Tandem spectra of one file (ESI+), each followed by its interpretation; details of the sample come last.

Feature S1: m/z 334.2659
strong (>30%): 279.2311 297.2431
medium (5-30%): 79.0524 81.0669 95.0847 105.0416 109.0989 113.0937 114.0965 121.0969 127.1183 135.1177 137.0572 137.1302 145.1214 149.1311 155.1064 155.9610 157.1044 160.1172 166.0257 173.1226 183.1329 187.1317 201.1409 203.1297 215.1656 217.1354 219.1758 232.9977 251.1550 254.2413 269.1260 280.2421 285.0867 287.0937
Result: Small ions: 121.0969 C4H13N2O2+, 95.0847 C7H11+. Formula: undetermined. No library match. Elutes at 4.7 min.

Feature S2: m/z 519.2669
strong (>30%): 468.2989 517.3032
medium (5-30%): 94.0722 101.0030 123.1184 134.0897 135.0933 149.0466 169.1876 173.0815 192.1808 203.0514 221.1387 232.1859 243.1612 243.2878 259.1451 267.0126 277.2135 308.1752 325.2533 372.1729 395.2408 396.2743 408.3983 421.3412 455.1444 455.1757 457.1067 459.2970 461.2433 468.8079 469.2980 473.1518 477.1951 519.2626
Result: Ion formula probably C23H45NaO9P+. This ion alone may not settle the call. Some main peaks are unassigned, so the spectrum may be mixed. Elutes at 5.7 min.

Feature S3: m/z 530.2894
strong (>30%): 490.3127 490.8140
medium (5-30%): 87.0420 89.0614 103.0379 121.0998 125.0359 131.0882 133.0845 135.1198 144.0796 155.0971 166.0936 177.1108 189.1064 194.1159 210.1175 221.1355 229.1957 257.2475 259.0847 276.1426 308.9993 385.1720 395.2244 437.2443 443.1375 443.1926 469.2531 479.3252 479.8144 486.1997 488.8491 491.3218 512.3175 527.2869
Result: Small ions: 144.0796 C10H10N+, 103.0379 C4H7O3+. Formula: undetermined. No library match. Elutes at 6.0 min.

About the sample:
Source: Homo sapiens
MS platform: maXis impact HD
Method: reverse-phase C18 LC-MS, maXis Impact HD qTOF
Extract: 90% ethanol-water
Material: stool (fecal swab)
Study: American Gut Phase 1 - Metabolomics
MassIVE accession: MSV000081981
